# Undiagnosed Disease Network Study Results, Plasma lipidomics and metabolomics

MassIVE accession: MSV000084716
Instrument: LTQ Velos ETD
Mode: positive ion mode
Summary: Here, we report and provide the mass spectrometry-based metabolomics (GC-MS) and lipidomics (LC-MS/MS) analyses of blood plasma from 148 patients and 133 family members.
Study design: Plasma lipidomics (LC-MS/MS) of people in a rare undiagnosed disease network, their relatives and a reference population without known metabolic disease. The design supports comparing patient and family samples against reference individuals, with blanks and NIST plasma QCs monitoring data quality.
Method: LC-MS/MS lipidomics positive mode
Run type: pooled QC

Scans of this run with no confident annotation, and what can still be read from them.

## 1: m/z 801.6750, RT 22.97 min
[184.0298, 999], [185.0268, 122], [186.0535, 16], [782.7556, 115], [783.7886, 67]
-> Tentative composition C46H92N2O6P+. The selected precursor is its M+2 isotope peak.

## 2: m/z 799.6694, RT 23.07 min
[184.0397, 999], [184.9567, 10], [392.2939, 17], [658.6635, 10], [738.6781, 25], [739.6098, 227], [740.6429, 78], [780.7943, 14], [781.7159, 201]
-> Probably SM 41:2;O2, C46H91N2O6P, as [M+H]+. A better scan would help confirm this. (p = 0.86).
Fragment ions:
  739.6098 C43H84N2O5P+ loss of C3H8O
  184.0397 C11H6NO2+

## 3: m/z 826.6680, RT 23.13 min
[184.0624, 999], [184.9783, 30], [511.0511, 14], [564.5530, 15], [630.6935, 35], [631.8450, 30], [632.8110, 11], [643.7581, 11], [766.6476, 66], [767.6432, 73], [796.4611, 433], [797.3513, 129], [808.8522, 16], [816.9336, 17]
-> Tentative composition C48H93NO7P+. A better scan would help confirm this. Some main peaks are unassigned, so the spectrum may be mixed.

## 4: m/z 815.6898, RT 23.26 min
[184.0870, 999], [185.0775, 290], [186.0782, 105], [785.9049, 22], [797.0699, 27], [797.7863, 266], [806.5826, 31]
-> Tentative composition C47H94N2O6P+. The selected precursor is its M+2 isotope peak. (p = 0.52)

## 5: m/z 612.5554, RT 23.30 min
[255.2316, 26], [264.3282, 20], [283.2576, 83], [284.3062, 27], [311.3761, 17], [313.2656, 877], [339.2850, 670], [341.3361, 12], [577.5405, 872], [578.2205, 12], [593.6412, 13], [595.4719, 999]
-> Ion formula C37H74NO5+; adduct and structure open. A better scan would help confirm this. Some main peaks are unassigned, so the spectrum may be mixed.

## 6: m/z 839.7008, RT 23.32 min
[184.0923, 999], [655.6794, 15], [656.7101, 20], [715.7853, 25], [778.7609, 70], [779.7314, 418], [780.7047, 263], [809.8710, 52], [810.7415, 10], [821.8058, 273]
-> Ion formula C49H96N2O6P+; adduct and structure open. A better scan would help confirm this. Some main peaks are unassigned, so the spectrum may be mixed.

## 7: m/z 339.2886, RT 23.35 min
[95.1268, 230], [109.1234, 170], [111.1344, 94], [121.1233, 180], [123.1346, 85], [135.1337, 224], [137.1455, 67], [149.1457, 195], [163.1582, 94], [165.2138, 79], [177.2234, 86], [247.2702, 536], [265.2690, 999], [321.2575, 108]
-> Tentative composition C21H39O3+. A better scan would help confirm this.

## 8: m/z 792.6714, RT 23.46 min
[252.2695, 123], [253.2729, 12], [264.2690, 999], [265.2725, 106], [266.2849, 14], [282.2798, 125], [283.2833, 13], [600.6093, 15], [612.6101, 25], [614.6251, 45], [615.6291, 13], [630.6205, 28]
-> Probably HexCer 42:2;O2, C48H91NO8, as [M+H-H2O]+. (p = 0.82).
Fragment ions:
  614.6251 C42H80NO+ loss of C6H10O6
  282.2798 C18H36NO+
  264.2690 C18H34N+
  252.2695 C17H34N+
